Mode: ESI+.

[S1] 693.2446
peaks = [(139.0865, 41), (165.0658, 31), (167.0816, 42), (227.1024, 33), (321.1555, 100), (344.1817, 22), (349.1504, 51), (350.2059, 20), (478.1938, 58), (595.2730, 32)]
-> Ion formula probably C26H42N6O14P+. Estimated probability 0.55. tR 1.7 min.
Peak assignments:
- 595.2730 = C26H39N6O10+ loss of H3PO4
- 167.0816 = C8H11N2O2+
Structure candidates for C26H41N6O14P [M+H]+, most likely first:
- 13% CC(NC(=O)C1CCC(=O)N1)C(=O)NC(COP(=O)(O)O)C(=O)N1CCCC1C(=O)NC(CCC(=O)O)C(=O)NC(C(=O)O)C(C)C (in silico)
- 87% not listed

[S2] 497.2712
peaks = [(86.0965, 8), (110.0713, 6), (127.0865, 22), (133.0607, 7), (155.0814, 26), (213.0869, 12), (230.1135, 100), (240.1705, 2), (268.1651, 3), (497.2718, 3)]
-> Tentatively CCC(C)C(NC(=O)C1CCCN1C(=O)CN)C(=O)N1CCCC1C(=O)NC(CC(N)=O)C(=O)O or a related isomer (C22H36N6O7, [M+H]+). Class: Polypeptides. Estimated probability 0.52. tR 1.7 min.
Peak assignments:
- 497.2718 = C22H37N6O7+ precursor
- 230.1135 = C9H16N3O4+
- 213.0869 = C9H13N2O4+
- 155.0814 = C7H11N2O2+
- 133.0607 = C4H9N2O3+
- 127.0865 = C6H11N2O+
- 110.0713 = C5H8N3+
- 86.0965 = C5H12N+
Structure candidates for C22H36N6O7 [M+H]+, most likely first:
- 30% CCC(C)C(NC(=O)C1CCCN1C(=O)CN)C(=O)N1CCCC1C(=O)NC(CC(N)=O)C(=O)O
- 10% CC(C)CC(NC(=O)C1CCCN1C(=O)CN)C(=O)N1CCCC1C(=O)NC(CC(N)=O)C(=O)O (in silico)
- 60% not listed

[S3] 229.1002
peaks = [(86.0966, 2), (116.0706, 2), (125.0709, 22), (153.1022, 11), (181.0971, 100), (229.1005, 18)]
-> Tentatively cyclo(methionylpropyl), CSCCC1NC(=O)C2CCCN2C1=O or a related isomer (C10H16N2O2S, [M+H]+). Estimated probability 0.59. tR 1.7 min.
Peak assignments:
- 229.1005 = C10H17N2O2S+ precursor
- 181.0971 = C9H13N2O2+ loss of CH4S
- 153.1022 = C8H13N2O+ loss of C2H4OS
- 125.0709 = C6H9N2O+ loss of C4H8OS
Structure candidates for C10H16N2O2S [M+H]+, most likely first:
- 59% cyclo(methionylpropyl), CSCCC1NC(=O)C2CCCN2C1=O
- 41% not listed

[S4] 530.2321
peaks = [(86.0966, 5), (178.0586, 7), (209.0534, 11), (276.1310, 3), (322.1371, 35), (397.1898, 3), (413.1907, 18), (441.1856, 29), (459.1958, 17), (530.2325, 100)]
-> Ion formula probably C22H33N7NaO7+. This ion alone may not settle the call. Estimated probability 0.73. tR 1.7 min.
Peak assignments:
- 530.2325 = C22H33N7NaO7+ precursor
- 459.1958 = C19H28N6NaO6+ loss of C3H5NO
- 441.1856 = C19H26N6NaO5+ loss of C3H7NO2
- 413.1907 = C18H26N6NaO4+ loss of C4H7NO3
- 209.0534 = C7H10N2NaO4+
- 178.0586 = C6H9N3NaO2+
- 86.0966 = C5H12N+

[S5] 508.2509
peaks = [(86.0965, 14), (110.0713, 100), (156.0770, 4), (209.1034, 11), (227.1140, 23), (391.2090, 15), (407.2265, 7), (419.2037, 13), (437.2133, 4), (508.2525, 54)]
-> Likely formula C22H33N7O7 ([M+H]+, ion C22H34N7O7+). This scan alone may not settle the call. Estimated probability 0.87. tR 1.7 min.
Peak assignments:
- 508.2525 = C22H34N7O7+ precursor
- 437.2133 = C19H29N6O6+ loss of C3H5NO
- 419.2037 = C19H27N6O5+ loss of C3H7NO2
- 391.2090 = C18H27N6O4+ loss of C4H7NO3
- 227.1140 = C9H15N4O3+
- 209.1034 = C9H13N4O2+
- 110.0713 = C5H8N3+
- 86.0965 = C5H12N+
Structure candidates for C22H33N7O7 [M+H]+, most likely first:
- 17% CCC(C)C(NC(=O)CNC(=O)C1CCC(=O)N1)C(=O)NC(Cc1cnc[nH]1)C(=O)NC(C)C(=O)O (in silico)
- 83% not listed

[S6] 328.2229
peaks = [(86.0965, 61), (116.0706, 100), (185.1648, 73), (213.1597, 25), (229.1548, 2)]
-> Tentatively Ile-Val-Pro, CCC(C)C(N)C(=O)NC(C(=O)N1CCCC1C(=O)O)C(C)C or a related isomer (C16H29N3O4, [M+H]+). Class: Carboxylic acids and derivatives. Estimated probability 0.52. tR 1.7 min.
Peak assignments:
- 213.1597 = C11H21N2O2+ loss of C5H9NO2
- 185.1648 = C10H21N2O+ loss of C6H9NO3
- 116.0706 = C5H10NO2+
- 86.0965 = C5H12N+
Structure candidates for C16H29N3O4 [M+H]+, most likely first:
- 29% Val-Leu-Pro, CC(C)CC(NC(=O)C(N)C(C)C)C(=O)N1CCCC1C(=O)O
- 14% Val-Ile-Pro, CCC(C)C(NC(=O)C(N)C(C)C)C(=O)N1CCCC1C(=O)O
- 6% Ile-Val-Pro, CCC(C)C(N)C(=O)NC(C(=O)N1CCCC1C(=O)O)C(C)C
- 5% Leu-Val-Pro, CC(C)CC(N)C(=O)NC(C(=O)N1CCCC1C(=O)O)C(C)C
- 46% not listed

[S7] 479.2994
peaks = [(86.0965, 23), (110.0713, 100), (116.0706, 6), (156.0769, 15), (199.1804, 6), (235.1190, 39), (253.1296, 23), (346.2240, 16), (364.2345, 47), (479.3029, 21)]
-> Low-mass fragments fit 156.0769 C6H10N3O2+, 116.0706 C5H10NO2+, 110.0713 C5H8N3+, 86.0965 C5H12N+. Often a marker: 110.0713 (histidine immonium), 86.0965 (leucine or isoleucine immonium); isomers are possible. No formula scored well. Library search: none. tR 1.7 min.

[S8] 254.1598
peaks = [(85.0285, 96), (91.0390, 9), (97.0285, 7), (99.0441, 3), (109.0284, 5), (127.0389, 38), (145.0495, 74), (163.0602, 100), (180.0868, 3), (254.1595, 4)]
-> Likely formula C10H20O6 ([M+NH4]+, ion C10H24NO6+). Some main peaks are unassigned, so the spectrum may be mixed. tR 1.7 min.

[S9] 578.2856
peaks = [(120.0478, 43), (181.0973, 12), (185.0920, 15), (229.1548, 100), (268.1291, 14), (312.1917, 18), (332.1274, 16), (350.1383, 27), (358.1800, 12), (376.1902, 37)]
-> Ion formula probably C24H44N5O9S+. Estimated probability 0.59. tR 1.7 min.
Peak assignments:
- 376.1902 = C16H30N3O5S+
- 358.1800 = C16H28N3O4S+
- 350.1383 = C13H24N3O6S+
- 332.1274 = C13H22N3O5S+
- 312.1917 = C15H26N3O4+
- 268.1291 = C12H18N3O4+
- 229.1548 = C11H21N2O3+
- 185.0920 = C8H13N2O3+
- 181.0973 = C9H13N2O2+
- 120.0478 = C4H10NOS+

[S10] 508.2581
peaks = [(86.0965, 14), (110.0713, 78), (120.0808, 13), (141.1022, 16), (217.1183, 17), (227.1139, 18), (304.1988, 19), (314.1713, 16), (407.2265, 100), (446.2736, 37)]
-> Low-mass fragments fit 141.1022 C7H13N2O+, 120.0808 C8H10N+, 110.0713 C5H8N3+, 86.0965 C5H12N+. Often a marker: 110.0713 (histidine immonium); isomers are possible. No formula scored well. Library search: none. tR 1.7 min.

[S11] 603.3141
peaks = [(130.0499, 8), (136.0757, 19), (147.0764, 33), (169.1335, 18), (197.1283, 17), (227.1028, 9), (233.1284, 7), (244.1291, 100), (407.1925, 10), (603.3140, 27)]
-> Likely CC(C)C(N)C(=O)N1CCCC1C(=O)NC(Cc1ccc(O)cc1)C(=O)N1CCCC1C(=O)NC(CCC(N)=O)C(=O)O or a close isomer (C29H42N6O8, [M+H]+). Class: Polypeptides. Estimated probability 0.78. tR 1.8 min.
Peak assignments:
- 603.3140 = C29H43N6O8+ precursor
- 407.1925 = C19H27N4O6+ loss of C10H16N2O2
- 244.1291 = C10H18N3O4+
- 233.1284 = C13H17N2O2+
- 227.1028 = C10H15N2O4+
- 197.1283 = C10H17N2O2+
- 169.1335 = C9H17N2O+
- 147.0764 = C5H11N2O3+
- 136.0757 = C8H10NO+
- 130.0499 = C5H8NO3+
Structure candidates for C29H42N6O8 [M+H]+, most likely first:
- 78% CC(C)C(N)C(=O)N1CCCC1C(=O)NC(Cc1ccc(O)cc1)C(=O)N1CCCC1C(=O)NC(CCC(N)=O)C(=O)O
- 22% not listed

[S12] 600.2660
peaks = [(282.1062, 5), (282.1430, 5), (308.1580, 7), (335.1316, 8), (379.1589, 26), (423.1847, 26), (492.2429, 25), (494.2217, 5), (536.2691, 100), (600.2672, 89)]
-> Ion formula probably C24H43N5NaO9S+. This ion alone may not settle the call. Estimated probability 0.65. tR 1.8 min.
Peak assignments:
- 600.2672 = C24H43N5NaO9S+ precursor
- 536.2691 = C23H39N5NaO8+ loss of CH4OS
- 494.2217 = C20H33N5NaO8+ loss of C4H10OS
- 492.2429 = C21H35N5NaO7+ loss of C3H8O2S
- 308.1580 = C13H23N3NaO4+
- 282.1430 = C11H21N3NaO4+

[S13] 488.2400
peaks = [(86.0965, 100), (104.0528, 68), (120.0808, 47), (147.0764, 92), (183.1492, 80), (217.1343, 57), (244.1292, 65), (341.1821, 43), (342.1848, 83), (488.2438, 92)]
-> Low-mass fragments fit 147.0764 C5H11N2O3+, 120.0808 C8H10N+, 86.0965 C5H12N+. Often a marker: 120.0808 (phenylalanine immonium), 86.0965 (leucine or isoleucine immonium); isomers are possible. No formula scored well. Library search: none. tR 1.8 min.

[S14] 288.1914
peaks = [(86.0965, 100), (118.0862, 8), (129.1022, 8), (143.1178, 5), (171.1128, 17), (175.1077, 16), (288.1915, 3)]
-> Tentatively Ile-Gly-Val, CCC(C)C(N)C(=O)NCC(=O)NC(C(=O)O)C(C)C or a related isomer (C13H25N3O4, [M+H]+). Class: Polypeptides. Estimated probability 0.57. tR 1.8 min.
Peak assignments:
- 288.1915 = C13H26N3O4+ precursor
- 175.1077 = C7H15N2O3+ loss of C6H11NO
- 171.1128 = C8H15N2O2+ loss of C5H11NO2
- 143.1178 = C7H15N2O+ loss of C6H11NO3
- 129.1022 = C6H13N2O+ loss of C7H13NO3
- 118.0862 = C5H12NO2+ loss of C8H14N2O2
- 86.0965 = C5H12N+
Structure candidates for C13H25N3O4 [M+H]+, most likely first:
- 57% Ile-Gly-Val, CCC(C)C(N)C(=O)NCC(=O)NC(C(=O)O)C(C)C
- 6% Leu-Gly-Val, CC(C)CC(N)C(=O)NCC(=O)NC(C(=O)O)C(C)C
- 37% not listed

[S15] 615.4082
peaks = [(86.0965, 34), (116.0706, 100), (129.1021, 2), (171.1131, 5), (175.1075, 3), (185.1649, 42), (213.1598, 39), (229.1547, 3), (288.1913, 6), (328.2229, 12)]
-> Low-mass fragments fit 171.1131 C8H15N2O2+, 116.0706 C5H10NO2+, 86.0965 C5H12N+. Often a marker: 86.0965 (leucine or isoleucine immonium); isomers are possible. Candidate ion formulas, none certain: C29H55N6O8+ 0.13. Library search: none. tR 1.8 min.

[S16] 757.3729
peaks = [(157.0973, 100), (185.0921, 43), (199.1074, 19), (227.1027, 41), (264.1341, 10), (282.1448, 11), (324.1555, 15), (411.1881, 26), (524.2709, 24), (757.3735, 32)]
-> Likely formula C32H52N8O13 ([M+H]+, ion C32H53N8O13+). Estimated probability 0.81. tR 1.8 min.
Peak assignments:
- 757.3735 = C32H53N8O13+ precursor
- 282.1448 = C13H20N3O4+
- 264.1341 = C13H18N3O3+
- 227.1027 = C10H15N2O4+
- 199.1074 = C9H15N2O3+
- 185.0921 = C8H13N2O3+
- 157.0973 = C7H13N2O2+

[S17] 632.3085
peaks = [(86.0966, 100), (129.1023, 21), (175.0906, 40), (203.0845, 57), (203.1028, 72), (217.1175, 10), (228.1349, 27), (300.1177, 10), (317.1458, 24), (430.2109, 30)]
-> Likely formula C26H45N7O9S ([M+H]+, ion C26H46N7O9S+). Class: Polypeptides. Estimated probability 0.89. tR 1.9 min.
Peak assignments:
- 317.1458 = C12H21N4O6+
- 228.1349 = C10H18N3O3+
- 217.1175 = C9H17N2O4+
- 203.1028 = C8H15N2O4+
- 203.0845 = C8H15N2O2S+
- 175.0906 = C7H15N2OS+
- 129.1023 = C6H13N2O+
- 86.0966 = C5H12N+

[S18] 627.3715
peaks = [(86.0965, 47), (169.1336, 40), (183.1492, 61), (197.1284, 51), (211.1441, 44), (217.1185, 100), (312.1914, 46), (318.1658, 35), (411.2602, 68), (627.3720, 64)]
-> Tentatively CCC(C)C(NC(=O)C1CCCN1C(=O)C(N)C(C)C)C(=O)NC(C(=O)N1CCCC1C(=O)NC(C(=O)O)C(C)O)C(C)O or a related isomer (C29H50N6O9, [M+H]+). Class: Polypeptides. Estimated probability 0.52. tR 1.9 min.
Peak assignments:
- 627.3720 = C29H51N6O9+ precursor
- 318.1658 = C13H24N3O6+
- 312.1914 = C15H26N3O4+
- 217.1185 = C9H17N2O4+
- 211.1441 = C11H19N2O2+
- 197.1284 = C10H17N2O2+
- 183.1492 = C10H19N2O+
- 169.1336 = C9H17N2O+
- 86.0965 = C5H12N+
Structure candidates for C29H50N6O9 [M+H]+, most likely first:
- 26% CCC(C)C(NC(=O)C1CCCN1C(=O)C(N)C(C)C)C(=O)NC(C(=O)N1CCCC1C(=O)NC(C(=O)O)C(C)O)C(C)O
- 6% CC(C)CC(NC(=O)C1CCCN1C(=O)C(N)C(C)C)C(=O)NC(C(=O)N1CCCC1C(=O)NC(C(=O)O)C(C)O)C(C)O (in silico)
- 68% not listed

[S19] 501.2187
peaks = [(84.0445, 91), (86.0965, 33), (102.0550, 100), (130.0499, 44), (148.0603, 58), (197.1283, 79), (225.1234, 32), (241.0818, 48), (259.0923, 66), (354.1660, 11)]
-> Likely formula C21H32N4O10 ([M+H]+, ion C21H33N4O10+). Estimated probability 0.88. tR 1.9 min.
Peak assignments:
- 354.1660 = C16H24N3O6+ loss of C5H9NO4
- 259.0923 = C10H15N2O6+
- 241.0818 = C10H13N2O5+
- 225.1234 = C11H17N2O3+
- 197.1283 = C10H17N2O2+
- 148.0603 = C5H10NO4+
- 130.0499 = C5H8NO3+
- 102.0550 = C4H8NO2+
- 86.0965 = C5H12N+
- 84.0445 = C4H6NO+
Structure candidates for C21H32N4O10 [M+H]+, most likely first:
- 13% CC(C)CC(NC(=O)C1CCC(=O)N1)C(=O)NC(CCC(=O)O)C(=O)NC(CCC(=O)O)C(=O)O (in silico)
- 5% CCC(C)C(NC(=O)C1CCC(=O)N1)C(=O)NC(CCC(=O)O)C(=O)NC(CCC(=O)O)C(=O)O (in silico)
- 82% not listed

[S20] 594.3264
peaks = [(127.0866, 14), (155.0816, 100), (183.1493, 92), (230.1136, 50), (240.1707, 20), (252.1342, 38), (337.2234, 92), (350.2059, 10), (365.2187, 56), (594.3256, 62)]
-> Tentatively CCC(C)C(NC(=O)C1CCCN1C(=O)CNC(=O)C1CCCN1)C(=O)N1CCCC1C(=O)NC(CC(N)=O)C(=O)O or a related isomer (C27H43N7O8, [M+H]+). Estimated probability 0.70. tR 1.9 min.
Peak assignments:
- 594.3256 = C27H44N7O8+ precursor
- 252.1342 = C12H18N3O3+
- 240.1707 = C12H22N3O2+
- 230.1136 = C9H16N3O4+
- 183.1493 = C10H19N2O+
- 155.0816 = C7H11N2O2+
- 127.0866 = C6H11N2O+
Structure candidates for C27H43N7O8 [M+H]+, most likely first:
- 70% CCC(C)C(NC(=O)C1CCCN1C(=O)CNC(=O)C1CCCN1)C(=O)N1CCCC1C(=O)NC(CC(N)=O)C(=O)O
- 4% CC(C)CC(NC(=O)C1CCCN1C(=O)CNC(=O)C1CCCN1)C(=O)N1CCCC1C(=O)NC(CC(N)=O)C(=O)O (in silico)
- 26% not listed

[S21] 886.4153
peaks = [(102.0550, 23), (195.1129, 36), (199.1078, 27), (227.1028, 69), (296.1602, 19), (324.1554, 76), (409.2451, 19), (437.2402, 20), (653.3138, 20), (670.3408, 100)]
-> Low-mass fragments fit 102.0550 C4H8NO2+. No formula scored well. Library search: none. tR 1.9 min.

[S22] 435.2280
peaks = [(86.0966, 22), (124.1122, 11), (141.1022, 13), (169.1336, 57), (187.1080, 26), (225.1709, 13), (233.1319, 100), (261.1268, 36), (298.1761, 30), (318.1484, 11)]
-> Likely formula C18H34N4O6S ([M+H]+, ion C18H35N4O6S+). Estimated probability 0.71. tR 2.0 min.
Peak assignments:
- 318.1484 = C13H24N3O4S+ loss of C5H11NO2
- 298.1761 = C14H24N3O4+ loss of C4H11NO2S
- 261.1268 = C11H21N2O3S+ loss of C7H14N2O3
- 225.1709 = C11H21N4O+
- 187.1080 = C8H15N2O3+
- 169.1336 = C9H17N2O+
- 141.1022 = C7H13N2O+
- 124.1122 = C8H14N+
- 86.0966 = C5H12N+

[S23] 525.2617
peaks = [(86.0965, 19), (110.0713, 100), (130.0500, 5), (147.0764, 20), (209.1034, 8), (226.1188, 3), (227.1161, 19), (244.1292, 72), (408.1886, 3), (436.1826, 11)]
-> Low-mass fragments fit 147.0764 C5H11N2O3+, 110.0713 C5H8N3+, 86.0965 C5H12N+. Often a marker: 110.0713 (histidine immonium), 86.0965 (leucine or isoleucine immonium); isomers are possible. No formula scored well. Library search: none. tR 2.0 min.

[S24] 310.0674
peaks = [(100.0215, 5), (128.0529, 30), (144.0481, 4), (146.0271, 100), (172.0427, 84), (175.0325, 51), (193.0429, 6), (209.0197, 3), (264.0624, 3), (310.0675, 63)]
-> Candidate ion formulas, none certain: C13H16N3O2S2+ 0.51. Top candidate: [M+H]+ of C13H15N3O2S2. Under C13H16N3O2S2+: main product ions: 193.0429 C9H9N2OS+, 175.0325 C9H7N2S+, 172.0427 C7H10NO2S+, 146.0271 C5H8NO2S+, 128.0529 C6H10NS+, 100.0215 C4H6NS+. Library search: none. tR 2.0 min.

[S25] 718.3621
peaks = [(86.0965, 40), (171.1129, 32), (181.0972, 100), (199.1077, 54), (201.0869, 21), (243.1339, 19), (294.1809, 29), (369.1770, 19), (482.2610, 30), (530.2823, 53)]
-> Likely formula C30H51N7O13 ([M+H]+, ion C30H52N7O13+). Estimated probability 0.81. tR 2.0 min.
Peak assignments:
- 294.1809 = C15H24N3O3+
- 243.1339 = C11H19N2O4+
- 201.0869 = C8H13N2O4+
- 199.1077 = C9H15N2O3+
- 181.0972 = C9H13N2O2+
- 171.1129 = C8H15N2O2+
- 86.0965 = C5H12N+

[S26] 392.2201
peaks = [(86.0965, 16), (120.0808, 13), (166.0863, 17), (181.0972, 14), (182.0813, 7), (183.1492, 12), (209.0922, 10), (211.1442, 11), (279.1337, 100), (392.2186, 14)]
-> Likely formula C20H29N3O5 ([M+H]+, ion C20H30N3O5+). Estimated probability 0.73. tR 2.0 min.
Peak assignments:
- 392.2186 = C20H30N3O5+ precursor
- 279.1337 = C14H19N2O4+ loss of C6H11NO
- 211.1442 = C11H19N2O2+ loss of C9H11NO3
- 209.0922 = C10H13N2O3+ loss of C10H17NO2
- 183.1492 = C10H19N2O+
- 182.0813 = C9H12NO3+
- 181.0972 = C9H13N2O2+
- 166.0863 = C9H12NO2+
- 120.0808 = C8H10N+
- 86.0965 = C5H12N+

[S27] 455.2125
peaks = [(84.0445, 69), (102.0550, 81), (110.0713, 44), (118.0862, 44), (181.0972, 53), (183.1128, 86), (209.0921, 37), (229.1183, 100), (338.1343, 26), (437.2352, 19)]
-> Likely formula C20H32N4O9 ([M+H-H2O]+, ion C20H31N4O8+). This scan alone may not settle the call. Estimated probability 0.78. tR 2.0 min.
Peak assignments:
- 338.1343 = C15H20N3O6+ loss of C5H11NO2
- 229.1183 = C10H17N2O4+
- 209.0921 = C10H13N2O3+
- 183.1128 = C9H15N2O2+
- 181.0972 = C9H13N2O2+
- 118.0862 = C5H12NO2+
- 110.0713 = C5H8N3+
- 102.0550 = C4H8NO2+
- 84.0445 = C4H6NO+
Structure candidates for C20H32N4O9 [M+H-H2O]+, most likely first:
- 13% CC(C)C(NC(=O)C(CCC(=O)O)NC(=O)C1CCCN1C(=O)C(N)CCC(=O)O)C(=O)O (in silico)
- 87% not listed

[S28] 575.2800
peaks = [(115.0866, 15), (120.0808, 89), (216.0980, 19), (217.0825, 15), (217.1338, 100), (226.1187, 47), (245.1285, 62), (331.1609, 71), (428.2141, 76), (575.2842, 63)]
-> Likely NC(=O)CCC(NC(=O)C1CCCN1C(=O)C1CCCN1C(=O)C(N)Cc1ccccc1)C(=O)NC(CO)C(=O)O or a close isomer (C27H38N6O8, [M+H]+). Class: Polypeptides. Estimated probability 0.78. tR 2.0 min.
Peak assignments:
- 575.2842 = C27H39N6O8+ precursor
- 428.2141 = C18H30N5O7+ loss of C9H9NO
- 331.1609 = C13H23N4O6+
- 245.1285 = C14H17N2O2+
- 226.1187 = C10H16N3O3+
- 217.1338 = C13H17N2O+
- 216.0980 = C8H14N3O4+
- 120.0808 = C8H10N+
- 115.0866 = C5H11N2O+
Structure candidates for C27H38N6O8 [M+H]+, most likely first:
- 78% NC(=O)CCC(NC(=O)C1CCCN1C(=O)C1CCCN1C(=O)C(N)Cc1ccccc1)C(=O)NC(CO)C(=O)O
- 22% not listed

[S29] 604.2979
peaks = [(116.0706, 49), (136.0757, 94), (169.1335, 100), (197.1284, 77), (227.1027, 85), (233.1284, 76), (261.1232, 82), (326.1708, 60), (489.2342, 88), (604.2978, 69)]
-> Likely beta-casochemotide-1, CC(C)C(NC(=O)C1CCCN1C(=O)C(N)Cc1ccc(O)cc1)C(=O)NC(CCC(=O)O)C(=O)N1CCCC1C(=O)O or a close isomer (C29H41N5O9, [M+H]+). Class: Polypeptides. Estimated probability 0.79. tR 2.0 min.
Peak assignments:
- 604.2978 = C29H42N5O9+ precursor
- 489.2342 = C24H33N4O7+ loss of C5H9NO2
- 326.1708 = C15H24N3O5+
- 261.1232 = C14H17N2O3+
- 233.1284 = C13H17N2O2+
- 227.1027 = C10H15N2O4+
- 197.1284 = C10H17N2O2+
- 169.1335 = C9H17N2O+
- 136.0757 = C8H10NO+
- 116.0706 = C5H10NO2+
Structure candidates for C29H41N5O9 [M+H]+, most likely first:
- 79% beta-casochemotide-1, CC(C)C(NC(=O)C1CCCN1C(=O)C(N)Cc1ccc(O)cc1)C(=O)NC(CCC(=O)O)C(=O)N1CCCC1C(=O)O
- 21% not listed

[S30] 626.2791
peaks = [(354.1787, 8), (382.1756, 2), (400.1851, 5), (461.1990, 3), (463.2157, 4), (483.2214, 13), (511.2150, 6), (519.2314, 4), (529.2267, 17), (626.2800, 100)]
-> Tentatively beta-casochemotide-1, CC(C)C(NC(=O)C1CCCN1C(=O)C(N)Cc1ccc(O)cc1)C(=O)NC(CCC(=O)O)C(=O)N1CCCC1C(=O)O or a related isomer (C29H41N5O9, [M+Na]+). Class: Polypeptides. Estimated probability 0.68. tR 2.0 min.
Peak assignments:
- 626.2800 = C29H41N5NaO9+ precursor
- 529.2267 = C24H34N4NaO8+ loss of C5H7NO
- 511.2150 = C24H32N4NaO7+ loss of C5H9NO2
- 483.2214 = C23H32N4NaO6+ loss of C6H9NO3
- 463.2157 = C20H32N4NaO7+ loss of C9H9NO2
- 461.1990 = C20H30N4NaO7+ loss of C9H11NO2
Structure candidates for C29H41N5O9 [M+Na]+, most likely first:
- 68% beta-casochemotide-1, CC(C)C(NC(=O)C1CCCN1C(=O)C(N)Cc1ccc(O)cc1)C(=O)NC(CCC(=O)O)C(=O)N1CCCC1C(=O)O
- 32% not listed

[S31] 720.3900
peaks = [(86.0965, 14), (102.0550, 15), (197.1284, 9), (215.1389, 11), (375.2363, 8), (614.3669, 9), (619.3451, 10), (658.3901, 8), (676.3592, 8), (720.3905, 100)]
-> Likely formula C32H55N7O10 ([M+Na]+, ion C32H55N7NaO10+). This scan alone may not settle the call. Estimated probability 0.85. tR 2.1 min.
Peak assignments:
- 720.3905 = C32H55N7NaO10+ precursor
- 658.3901 = C31H53N7NaO7+ loss of CH2O3
- 215.1389 = C10H19N2O3+
- 197.1284 = C10H17N2O2+
- 102.0550 = C4H8NO2+
- 86.0965 = C5H12N+

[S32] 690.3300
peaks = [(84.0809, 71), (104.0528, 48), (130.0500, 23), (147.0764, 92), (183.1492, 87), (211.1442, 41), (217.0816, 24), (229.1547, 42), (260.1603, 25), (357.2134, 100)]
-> Likely formula C28H47N7O13 ([M+H]+, ion C28H48N7O13+). Class: Carboxylic acids and derivatives. This scan alone may not settle the call. Estimated probability 0.84. tR 2.1 min.
Peak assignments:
- 260.1603 = C11H22N3O4+
- 229.1547 = C11H21N2O3+
- 217.0816 = C8H13N2O5+
- 211.1442 = C11H19N2O2+
- 183.1492 = C10H19N2O+
- 147.0764 = C5H11N2O3+
- 130.0500 = C5H8NO3+
- 84.0809 = C5H10N+

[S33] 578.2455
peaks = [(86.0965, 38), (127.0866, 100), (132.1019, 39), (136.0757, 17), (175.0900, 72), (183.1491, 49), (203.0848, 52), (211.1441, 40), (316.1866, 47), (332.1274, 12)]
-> Low-mass fragments fit 136.0757 C8H10NO+, 132.1019 C6H14NO2+, 127.0866 C6H11N2O+, 86.0965 C5H12N+. Often a marker: 136.0757 (tyrosine immonium), 86.0965 (leucine or isoleucine immonium); isomers are possible. No formula scored well. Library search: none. tR 2.1 min.

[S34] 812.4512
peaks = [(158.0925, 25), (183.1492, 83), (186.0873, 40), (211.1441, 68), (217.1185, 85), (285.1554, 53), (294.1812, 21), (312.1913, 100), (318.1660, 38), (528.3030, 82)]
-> Ion formula probably C36H62N9O12+. Estimated probability 0.74. tR 2.1 min.
Peak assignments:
- 312.1913 = C15H26N3O4+
- 294.1812 = C15H24N3O3+
- 217.1185 = C9H17N2O4+
- 211.1441 = C11H19N2O2+
- 186.0873 = C7H12N3O3+
- 183.1492 = C10H19N2O+
- 158.0925 = C6H12N3O2+

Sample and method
Organisms in the study include: Pseudomonas, Bacillus
Instrument: Q Exactive
Study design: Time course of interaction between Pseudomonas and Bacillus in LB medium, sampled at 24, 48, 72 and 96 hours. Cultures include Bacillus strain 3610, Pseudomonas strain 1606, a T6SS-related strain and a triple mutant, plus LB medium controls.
Medium: LB
Time: 24 hours
Data set: Pseud Bac timecourse
